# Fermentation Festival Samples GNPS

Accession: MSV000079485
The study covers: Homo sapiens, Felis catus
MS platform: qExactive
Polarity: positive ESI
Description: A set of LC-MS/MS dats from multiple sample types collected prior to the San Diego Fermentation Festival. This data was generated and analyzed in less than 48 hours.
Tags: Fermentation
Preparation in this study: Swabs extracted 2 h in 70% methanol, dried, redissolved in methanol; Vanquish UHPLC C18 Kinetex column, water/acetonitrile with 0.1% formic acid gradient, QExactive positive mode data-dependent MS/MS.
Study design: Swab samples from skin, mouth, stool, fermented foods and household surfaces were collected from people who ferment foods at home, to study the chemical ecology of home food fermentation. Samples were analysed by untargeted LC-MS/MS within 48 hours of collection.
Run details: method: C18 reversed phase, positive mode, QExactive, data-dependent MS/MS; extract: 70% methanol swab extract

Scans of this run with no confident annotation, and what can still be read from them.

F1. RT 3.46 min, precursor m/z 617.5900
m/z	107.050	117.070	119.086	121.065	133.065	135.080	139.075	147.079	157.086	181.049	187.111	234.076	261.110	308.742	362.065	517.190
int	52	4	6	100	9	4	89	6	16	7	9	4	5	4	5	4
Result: By mass alone: 157.086 C8H13O3+, 121.065 C8H9O+, 119.086 C9H11+, 107.050 C7H7O+.

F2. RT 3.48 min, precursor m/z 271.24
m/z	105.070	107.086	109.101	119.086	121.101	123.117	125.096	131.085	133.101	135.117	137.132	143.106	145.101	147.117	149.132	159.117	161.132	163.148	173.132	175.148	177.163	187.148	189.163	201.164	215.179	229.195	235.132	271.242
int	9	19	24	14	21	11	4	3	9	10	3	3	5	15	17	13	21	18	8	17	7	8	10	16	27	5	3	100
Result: By mass alone: 173.132 C13H17+, 163.148 C12H19+, 161.132 C12H17+, 159.117 C12H15+, 149.132 C11H17+, 145.101 C11H13+, 137.132 C10H17+, 135.117 C10H15+, 131.085 C10H11+, 123.117 C9H15+, 109.101 C8H13+, 107.086 C8H11+.

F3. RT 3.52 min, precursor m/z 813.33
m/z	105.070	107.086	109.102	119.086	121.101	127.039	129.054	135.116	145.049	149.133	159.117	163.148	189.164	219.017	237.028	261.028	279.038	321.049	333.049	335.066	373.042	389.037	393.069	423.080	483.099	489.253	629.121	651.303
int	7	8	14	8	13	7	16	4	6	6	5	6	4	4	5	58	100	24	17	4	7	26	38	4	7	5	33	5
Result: By mass alone: 163.148 C12H19+, 159.117 C12H15+, 149.133 C11H17+, 129.054 C6H9O3+, 127.039 C6H7O3+, 119.086 C9H11+, 109.102 C8H13+, 107.086 C8H11+, 105.070 C8H9+.

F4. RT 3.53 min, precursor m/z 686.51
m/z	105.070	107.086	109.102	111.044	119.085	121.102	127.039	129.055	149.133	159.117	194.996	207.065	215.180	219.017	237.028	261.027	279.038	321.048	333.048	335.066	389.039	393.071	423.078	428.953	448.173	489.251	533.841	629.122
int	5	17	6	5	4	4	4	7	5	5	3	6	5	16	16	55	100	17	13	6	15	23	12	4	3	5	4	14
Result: By mass alone: 129.055 C6H9O3+, 109.102 C8H13+, 107.086 C8H11+.

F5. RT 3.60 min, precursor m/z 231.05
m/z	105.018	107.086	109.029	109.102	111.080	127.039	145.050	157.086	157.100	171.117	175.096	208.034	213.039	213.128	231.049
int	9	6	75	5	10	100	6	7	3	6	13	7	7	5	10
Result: By mass alone: 145.050 C6H9O4+, 127.039 C6H7O3+, 109.029 C6H5O2+, 105.018 C3H5O4+.

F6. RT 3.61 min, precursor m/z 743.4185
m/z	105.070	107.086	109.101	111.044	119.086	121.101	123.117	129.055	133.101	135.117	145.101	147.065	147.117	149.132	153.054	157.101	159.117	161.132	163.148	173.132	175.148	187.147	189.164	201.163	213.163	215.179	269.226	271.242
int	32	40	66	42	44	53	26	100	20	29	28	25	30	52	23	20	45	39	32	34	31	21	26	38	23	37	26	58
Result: By mass alone: 173.132 C13H17+, 163.148 C12H19+, 161.132 C12H17+, 159.117 C12H15+, 157.101 C12H13+, 149.132 C11H17+, 147.117 C11H15+, 145.101 C11H13+, 135.117 C10H15+, 133.101 C10H13+, 129.055 C6H9O3+, 123.117 C9H15+, 119.086 C9H11+, 111.044 C6H7O2+, 109.101 C8H13+, 107.086 C8H11+, 105.070 C8H9+.

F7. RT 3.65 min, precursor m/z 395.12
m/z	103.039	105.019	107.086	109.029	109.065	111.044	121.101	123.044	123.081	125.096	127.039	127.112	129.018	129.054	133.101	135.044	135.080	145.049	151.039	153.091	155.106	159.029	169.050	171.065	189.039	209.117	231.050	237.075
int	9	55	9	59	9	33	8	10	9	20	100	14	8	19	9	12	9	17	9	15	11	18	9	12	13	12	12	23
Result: By mass alone: 155.106 C9H15O2+, 135.080 C9H11O+, 133.101 C10H13+, 129.054 C6H9O3+, 129.018 C5H5O4+, 127.112 C8H15O+, 127.039 C6H7O3+, 125.096 C8H13O+, 123.081 C8H11O+, 123.044 C7H7O2+, 111.044 C6H7O2+, 109.065 C7H9O+, 109.029 C6H5O2+, 107.086 C8H11+, 105.019 C3H5O4+, 103.039 C4H7O3+.

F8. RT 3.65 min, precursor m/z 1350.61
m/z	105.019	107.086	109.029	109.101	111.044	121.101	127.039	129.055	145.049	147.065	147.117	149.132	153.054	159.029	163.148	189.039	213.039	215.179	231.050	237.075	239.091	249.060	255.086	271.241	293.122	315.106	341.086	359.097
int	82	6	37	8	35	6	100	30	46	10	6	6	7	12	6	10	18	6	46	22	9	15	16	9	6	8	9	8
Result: By mass alone: 163.148 C12H19+, 159.029 C6H7O5+, 153.054 C8H9O3+, 149.132 C11H17+, 147.117 C11H15+, 129.055 C6H9O3+, 127.039 C6H7O3+, 111.044 C6H7O2+, 109.101 C8H13+, 109.029 C6H5O2+, 107.086 C8H11+, 105.019 C3H5O4+.

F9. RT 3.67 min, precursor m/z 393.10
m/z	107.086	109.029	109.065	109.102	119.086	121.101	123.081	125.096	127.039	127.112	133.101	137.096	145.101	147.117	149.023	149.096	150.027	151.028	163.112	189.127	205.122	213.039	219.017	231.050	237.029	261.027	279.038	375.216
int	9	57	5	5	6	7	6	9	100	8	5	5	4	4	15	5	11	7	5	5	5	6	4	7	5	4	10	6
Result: By mass alone: 133.101 C10H13+, 127.112 C8H15O+, 127.039 C6H7O3+, 125.096 C8H13O+, 123.081 C8H11O+, 119.086 C9H11+, 109.102 C8H13+, 109.065 C7H9O+, 109.029 C6H5O2+, 107.086 C8H11+.

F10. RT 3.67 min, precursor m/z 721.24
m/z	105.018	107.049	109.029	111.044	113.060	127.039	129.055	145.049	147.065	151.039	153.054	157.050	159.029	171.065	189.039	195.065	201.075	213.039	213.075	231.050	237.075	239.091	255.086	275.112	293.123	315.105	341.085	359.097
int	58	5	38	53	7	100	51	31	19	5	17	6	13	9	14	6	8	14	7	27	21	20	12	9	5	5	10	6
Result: By mass alone: 171.065 C8H11O4+, 157.050 C7H9O4+, 153.054 C8H9O3+, 145.049 C6H9O4+, 129.055 C6H9O3+, 127.039 C6H7O3+, 113.060 C6H9O2+, 111.044 C6H7O2+, 109.029 C6H5O2+, 107.049 C7H7O+, 105.018 C3H5O4+.

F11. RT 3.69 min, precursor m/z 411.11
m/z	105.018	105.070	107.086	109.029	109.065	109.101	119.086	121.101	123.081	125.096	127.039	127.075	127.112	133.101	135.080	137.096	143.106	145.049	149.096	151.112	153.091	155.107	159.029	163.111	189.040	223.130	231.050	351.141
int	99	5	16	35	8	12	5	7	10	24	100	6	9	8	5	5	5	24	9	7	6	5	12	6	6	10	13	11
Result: By mass alone: 155.107 C9H15O2+, 153.091 C9H13O2+, 151.112 C10H15O+, 149.096 C10H13O+, 145.049 C6H9O4+, 143.106 C8H15O2+, 137.096 C9H13O+, 135.080 C9H11O+, 133.101 C10H13+, 127.112 C8H15O+, 127.075 C7H11O2+, 127.039 C6H7O3+, 125.096 C8H13O+, 123.081 C8H11O+, 119.086 C9H11+, 109.101 C8H13+, 109.065 C7H9O+, 109.029 C6H5O2+, 107.086 C8H11+, 105.070 C8H9+, 105.018 C3H5O4+.

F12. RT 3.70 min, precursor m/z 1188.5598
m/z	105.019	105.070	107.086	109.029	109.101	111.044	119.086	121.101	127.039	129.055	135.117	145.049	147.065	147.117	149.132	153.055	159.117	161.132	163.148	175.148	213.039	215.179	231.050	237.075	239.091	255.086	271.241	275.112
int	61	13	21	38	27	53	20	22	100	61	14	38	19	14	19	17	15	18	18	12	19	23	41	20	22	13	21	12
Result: By mass alone: 163.148 C12H19+, 161.132 C12H17+, 159.117 C12H15+, 153.055 C8H9O3+, 149.132 C11H17+, 147.117 C11H15+, 135.117 C10H15+, 129.055 C6H9O3+, 127.039 C6H7O3+, 119.086 C9H11+, 111.044 C6H7O2+, 109.101 C8H13+, 109.029 C6H5O2+, 107.086 C8H11+, 105.070 C8H9+, 105.019 C3H5O4+.

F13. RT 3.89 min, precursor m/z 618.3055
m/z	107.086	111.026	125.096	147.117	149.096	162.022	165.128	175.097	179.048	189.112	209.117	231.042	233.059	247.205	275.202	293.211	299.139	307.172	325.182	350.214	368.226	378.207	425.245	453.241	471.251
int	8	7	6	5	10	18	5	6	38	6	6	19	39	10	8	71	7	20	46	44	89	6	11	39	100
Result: By mass alone: 149.096 C10H13O+, 125.096 C8H13O+, 107.086 C8H11+.

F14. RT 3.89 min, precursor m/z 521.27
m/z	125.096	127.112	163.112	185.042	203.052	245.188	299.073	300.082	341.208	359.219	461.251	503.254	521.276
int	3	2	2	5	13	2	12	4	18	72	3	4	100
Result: No annotation.

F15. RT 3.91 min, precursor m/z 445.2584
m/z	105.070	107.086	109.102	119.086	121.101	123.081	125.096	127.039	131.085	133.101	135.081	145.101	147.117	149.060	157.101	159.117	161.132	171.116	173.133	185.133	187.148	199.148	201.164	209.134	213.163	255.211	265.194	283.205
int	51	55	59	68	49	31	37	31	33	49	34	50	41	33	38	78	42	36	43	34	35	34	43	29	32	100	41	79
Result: By mass alone: 173.133 C13H17+, 171.116 C13H15+, 161.132 C12H17+, 159.117 C12H15+, 157.101 C12H13+, 147.117 C11H15+, 145.101 C11H13+, 135.081 C9H11O+, 133.101 C10H13+, 131.085 C10H11+, 127.039 C6H7O3+, 125.096 C8H13O+, 123.081 C8H11O+, 119.086 C9H11+, 109.102 C8H13+, 107.086 C8H11+, 105.070 C8H9+.

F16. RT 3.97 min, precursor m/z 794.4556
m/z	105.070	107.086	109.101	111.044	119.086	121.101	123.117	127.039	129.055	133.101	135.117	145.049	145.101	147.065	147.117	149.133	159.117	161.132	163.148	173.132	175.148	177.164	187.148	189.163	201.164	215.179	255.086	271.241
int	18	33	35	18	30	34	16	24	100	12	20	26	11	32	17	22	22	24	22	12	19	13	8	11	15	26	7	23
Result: By mass alone: 173.132 C13H17+, 163.148 C12H19+, 161.132 C12H17+, 159.117 C12H15+, 149.133 C11H17+, 147.117 C11H15+, 145.101 C11H13+, 145.049 C6H9O4+, 135.117 C10H15+, 133.101 C10H13+, 129.055 C6H9O3+, 127.039 C6H7O3+, 123.117 C9H15+, 119.086 C9H11+, 111.044 C6H7O2+, 109.101 C8H13+, 107.086 C8H11+, 105.070 C8H9+. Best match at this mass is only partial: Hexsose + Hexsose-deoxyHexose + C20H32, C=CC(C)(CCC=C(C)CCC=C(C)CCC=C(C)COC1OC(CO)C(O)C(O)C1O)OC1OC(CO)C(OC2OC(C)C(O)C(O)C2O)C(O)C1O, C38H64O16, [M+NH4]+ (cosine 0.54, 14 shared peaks).

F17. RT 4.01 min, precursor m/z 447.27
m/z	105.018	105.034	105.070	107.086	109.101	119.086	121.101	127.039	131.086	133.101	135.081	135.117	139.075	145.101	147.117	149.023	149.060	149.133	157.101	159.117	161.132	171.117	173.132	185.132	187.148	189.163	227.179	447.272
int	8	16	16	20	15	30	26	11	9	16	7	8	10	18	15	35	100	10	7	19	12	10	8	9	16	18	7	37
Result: By mass alone: 173.132 C13H17+, 171.117 C13H15+, 161.132 C12H17+, 159.117 C12H15+, 157.101 C12H13+, 149.133 C11H17+, 147.117 C11H15+, 145.101 C11H13+, 135.117 C10H15+, 135.081 C9H11O+, 133.101 C10H13+, 131.086 C10H11+, 127.039 C6H7O3+, 119.086 C9H11+, 109.101 C8H13+, 107.086 C8H11+, 105.070 C8H9+, 105.018 C3H5O4+.

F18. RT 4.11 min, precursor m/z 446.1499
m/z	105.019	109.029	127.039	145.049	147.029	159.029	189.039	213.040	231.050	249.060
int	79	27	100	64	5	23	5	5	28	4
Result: By mass alone: 145.049 C6H9O4+, 127.039 C6H7O3+, 109.029 C6H5O2+, 105.019 C3H5O4+.

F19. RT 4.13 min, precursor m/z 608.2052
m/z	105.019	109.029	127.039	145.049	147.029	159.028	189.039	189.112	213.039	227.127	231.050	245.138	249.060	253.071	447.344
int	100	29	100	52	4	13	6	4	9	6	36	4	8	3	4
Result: By mass alone: 145.049 C6H9O4+, 127.039 C6H7O3+, 109.029 C6H5O2+, 105.019 C3H5O4+.
